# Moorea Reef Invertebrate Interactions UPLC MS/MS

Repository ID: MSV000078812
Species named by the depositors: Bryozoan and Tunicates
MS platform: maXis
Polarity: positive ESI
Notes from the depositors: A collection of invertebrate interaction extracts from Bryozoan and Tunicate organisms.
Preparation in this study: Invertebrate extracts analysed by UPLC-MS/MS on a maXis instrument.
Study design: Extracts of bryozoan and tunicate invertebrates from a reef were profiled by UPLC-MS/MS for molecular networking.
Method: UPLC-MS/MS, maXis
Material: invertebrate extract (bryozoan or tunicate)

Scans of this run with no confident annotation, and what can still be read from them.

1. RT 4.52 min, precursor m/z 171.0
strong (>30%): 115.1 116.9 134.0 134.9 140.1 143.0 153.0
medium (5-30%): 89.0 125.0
Reads as inorganic or metal-containing ion.

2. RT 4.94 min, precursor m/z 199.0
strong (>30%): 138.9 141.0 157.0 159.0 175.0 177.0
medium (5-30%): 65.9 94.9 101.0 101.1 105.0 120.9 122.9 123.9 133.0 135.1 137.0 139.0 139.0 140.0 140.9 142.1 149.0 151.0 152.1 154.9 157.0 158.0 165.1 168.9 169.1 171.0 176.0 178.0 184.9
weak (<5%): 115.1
Reads as inorganic or metal-containing ion.

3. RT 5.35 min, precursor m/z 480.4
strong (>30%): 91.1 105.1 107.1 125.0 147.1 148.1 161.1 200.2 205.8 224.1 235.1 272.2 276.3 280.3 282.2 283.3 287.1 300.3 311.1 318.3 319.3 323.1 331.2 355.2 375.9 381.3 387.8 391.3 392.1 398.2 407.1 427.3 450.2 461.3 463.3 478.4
Ion formula probably C24H50NO8+. A better scan would help confirm this.

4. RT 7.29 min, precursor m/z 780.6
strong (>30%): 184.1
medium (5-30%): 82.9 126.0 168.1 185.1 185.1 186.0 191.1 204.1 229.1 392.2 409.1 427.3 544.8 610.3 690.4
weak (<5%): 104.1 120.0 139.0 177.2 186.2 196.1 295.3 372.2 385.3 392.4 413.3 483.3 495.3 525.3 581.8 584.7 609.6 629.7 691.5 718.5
Ion formula probably C45H83NO7P+. A better scan would help confirm this.

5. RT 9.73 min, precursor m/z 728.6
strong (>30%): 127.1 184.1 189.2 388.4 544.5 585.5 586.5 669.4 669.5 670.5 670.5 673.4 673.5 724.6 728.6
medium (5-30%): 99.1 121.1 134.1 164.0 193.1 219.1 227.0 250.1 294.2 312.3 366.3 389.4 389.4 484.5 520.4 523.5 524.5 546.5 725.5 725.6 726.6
Ion formula probably C41H79NO7P+.

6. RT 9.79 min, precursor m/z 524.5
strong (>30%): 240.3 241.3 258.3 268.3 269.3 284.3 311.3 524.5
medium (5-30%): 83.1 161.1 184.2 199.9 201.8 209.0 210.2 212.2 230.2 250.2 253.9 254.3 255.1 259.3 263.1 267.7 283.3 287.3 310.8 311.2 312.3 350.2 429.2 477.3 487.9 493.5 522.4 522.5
Ion formula probably C34H70NO2+. A better scan would help confirm this.

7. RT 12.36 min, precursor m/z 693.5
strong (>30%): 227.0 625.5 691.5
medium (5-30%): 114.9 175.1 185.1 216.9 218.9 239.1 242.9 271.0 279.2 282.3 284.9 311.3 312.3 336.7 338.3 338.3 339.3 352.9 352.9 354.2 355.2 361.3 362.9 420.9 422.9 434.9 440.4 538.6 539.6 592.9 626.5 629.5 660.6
Reads as inorganic or metal-containing ion.

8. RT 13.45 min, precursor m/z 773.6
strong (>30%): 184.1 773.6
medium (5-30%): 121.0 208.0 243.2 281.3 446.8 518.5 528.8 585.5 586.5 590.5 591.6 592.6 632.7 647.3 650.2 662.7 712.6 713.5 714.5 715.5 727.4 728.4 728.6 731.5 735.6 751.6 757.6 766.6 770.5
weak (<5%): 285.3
A weak lead: PC 34:3, C42H78NO8P, [M+NH4]+.
